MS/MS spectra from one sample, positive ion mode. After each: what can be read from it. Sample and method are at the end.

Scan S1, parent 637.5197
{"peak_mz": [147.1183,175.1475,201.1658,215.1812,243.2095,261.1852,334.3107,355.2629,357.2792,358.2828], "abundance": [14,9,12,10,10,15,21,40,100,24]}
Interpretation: Tentatively CCCCCC=CCC=CCCCCCCCC(=O)OC1CCC2(C)C(CCC3C2CC(O)C2(C)C(C(C)CCC(=O)O)CCC32)C1 or a related isomer (C42H70O5, [M+H-H2O]+). RT = 9.3 min.
Assigned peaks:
m/z 357.2792 C24H37O2+
m/z 355.2629 C24H35O2+
m/z 261.1852 C17H25O2+
m/z 175.1475 C13H19+
Candidates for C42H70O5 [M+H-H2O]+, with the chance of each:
CCCCCC=CCC=CCCCCCCCC(=O)OC1CCC2(C)C(CCC3C2CC(O)C2(C)C(C(C)CCC(=O)O)CCC32)C1: 0.56
other: 0.44

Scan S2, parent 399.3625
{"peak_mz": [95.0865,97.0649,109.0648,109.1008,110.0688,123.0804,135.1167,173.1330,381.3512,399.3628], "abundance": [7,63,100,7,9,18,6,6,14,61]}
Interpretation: Tentatively campest-4-en-3-one, CC(C)C(C)CCC(C)C1CCC2C3CCC4=CC(=O)CCC4(C)C3CCC12C (C28H46O, [M+H]+). RT = 9.3 min.
Assigned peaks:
m/z 399.3628 C28H47O+ (precursor)
m/z 381.3512 C28H45+ loss of H2O
m/z 173.1330 C13H17+
m/z 135.1167 C10H15+
m/z 123.0804 C8H11O+
m/z 109.1008 C8H13+
m/z 109.0648 C7H9O+
m/z 97.0649 C6H9O+
m/z 95.0865 C7H11+
Candidates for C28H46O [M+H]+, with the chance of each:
campest-4-en-3-one, CC(C)C(C)CCC(C)C1CCC2C3CCC4=CC(=O)CCC4(C)C3CCC12C: 0.69
CCC(C)CCCC(C)C1CCC2C3CCC4=CC(=O)CCC4(C)C3CCC12C: 0.03
other: 0.28

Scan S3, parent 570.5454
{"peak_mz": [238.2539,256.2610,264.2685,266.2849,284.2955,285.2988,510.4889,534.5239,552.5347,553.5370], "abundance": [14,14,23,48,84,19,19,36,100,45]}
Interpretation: C35H72NO4+; most likely C35H71NO4 as [M+H]+. No structure assigned. A better scan would help confirm this. RT = 9.4 min.
Assigned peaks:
m/z 552.5347 C35H70NO3+ loss of H2O
m/z 534.5239 C35H68NO2+ loss of 2 H2O
m/z 510.4889 C32H64NO3+ loss of C3H8O
m/z 284.2955 C18H38NO+
m/z 266.2849 C18H36N+
m/z 264.2685 C18H34N+
m/z 238.2539 C16H32N+

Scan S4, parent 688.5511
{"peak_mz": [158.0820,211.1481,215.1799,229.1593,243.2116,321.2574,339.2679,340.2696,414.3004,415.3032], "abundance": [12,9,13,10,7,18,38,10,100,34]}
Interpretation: Tentatively CCCCCCCCCCCCCCCC(=O)OC1CCC2(C)C(CCC3C2CC(O)C2(C)C(C(C)CCC(=O)NCC(=O)O)CCC32)C1 or a related isomer (C42H73NO6, [M+H]+). RT = 9.4 min.
Assigned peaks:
m/z 414.3004 C26H40NO3+
m/z 339.2679 C24H35O+
m/z 321.2574 C24H33+
m/z 243.2116 C18H27+
m/z 229.1593 C16H21O+
m/z 215.1799 C16H23+
m/z 211.1481 C16H19+
m/z 158.0820 C7H12NO3+
Candidates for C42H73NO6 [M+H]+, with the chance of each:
CCCCCCCCCCCCCCCC(=O)OC1CCC2(C)C(CCC3C2CC(O)C2(C)C(C(C)CCC(=O)NCC(=O)O)CCC32)C1: 0.43
other: 0.57

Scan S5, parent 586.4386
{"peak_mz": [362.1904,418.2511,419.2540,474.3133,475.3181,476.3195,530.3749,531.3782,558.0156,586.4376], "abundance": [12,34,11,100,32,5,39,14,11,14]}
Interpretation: C36H61NO3P+; most likely C36H60NO3P as [M+H]+. No structure assigned. Likely class: Benzene and substituted derivatives. RT = 9.5 min.
Assigned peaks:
m/z 586.4376 C36H61NO3P+ (precursor)
m/z 530.3749 C32H53NO3P+ loss of C4H8
m/z 474.3133 C28H45NO3P+
m/z 418.2511 C24H37NO3P+
Candidates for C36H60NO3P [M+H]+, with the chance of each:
CCCCN(CCCC)P(=O)(Oc1ccc(C(C)(C)C)cc1C(C)(C)C)Oc1ccc(C(C)(C)C)cc1C(C)(C)C (in silico): 0.11
CC(C)(C)c1cc(C(C)(C)C)c(OP(N)(=O)Oc2c(C(C)(C)C)cc(C(C)(C)C)cc2C(C)(C)C)c(C(C)(C)C)c1 (in silico): 0.03
other: 0.86

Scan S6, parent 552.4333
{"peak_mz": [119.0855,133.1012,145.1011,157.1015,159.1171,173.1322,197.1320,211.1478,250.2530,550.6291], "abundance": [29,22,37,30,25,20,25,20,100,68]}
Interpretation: Low-mass fragments fit 173.1322 C13H17+, 159.1171 C12H15+, 157.1015 C12H13+, 145.1011 C11H13+, 133.1012 C10H13+, 119.0855 C9H11+. RT = 9.5 min

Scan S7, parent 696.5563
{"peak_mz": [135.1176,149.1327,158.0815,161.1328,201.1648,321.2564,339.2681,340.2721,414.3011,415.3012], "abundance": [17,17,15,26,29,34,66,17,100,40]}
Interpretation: Tentative composition C44H74NO5+. RT = 9.5 min.
Assigned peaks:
m/z 414.3011 C26H40NO3+
m/z 339.2681 C24H35O+
m/z 201.1648 C15H21+
m/z 161.1328 C12H17+
m/z 158.0815 C7H12NO3+
m/z 149.1327 C11H17+
m/z 135.1176 C10H15+

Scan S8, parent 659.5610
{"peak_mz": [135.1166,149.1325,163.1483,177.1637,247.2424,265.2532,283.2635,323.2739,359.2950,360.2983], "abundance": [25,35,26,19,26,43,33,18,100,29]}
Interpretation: C42H75O5+; most likely C42H74O5 as [M+H]+. No structure assigned. RT = 9.5 min.
Assigned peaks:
m/z 359.2950 C24H39O2+
m/z 323.2739 C24H35+
m/z 283.2635 C18H35O2+
m/z 265.2532 C18H33O+
m/z 247.2424 C18H31+
m/z 177.1637 C13H21+
m/z 163.1483 C12H19+
m/z 149.1325 C11H17+
m/z 135.1166 C10H15+

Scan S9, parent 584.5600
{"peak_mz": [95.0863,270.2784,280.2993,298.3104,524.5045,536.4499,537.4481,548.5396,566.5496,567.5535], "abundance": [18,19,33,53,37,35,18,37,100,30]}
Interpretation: Probably Cer 36:0;O3, C36H73NO4, as [M+H]+. RT = 9.7 min.
Assigned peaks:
m/z 566.5496 C36H72NO3+ loss of H2O
m/z 548.5396 C36H70NO2+ loss of 2 H2O
m/z 524.5045 C33H66NO3+ loss of C3H8O
m/z 298.3104 C19H40NO+
m/z 280.2993 C19H38N+
m/z 270.2784 C17H36NO+
m/z 95.0863 C7H11+
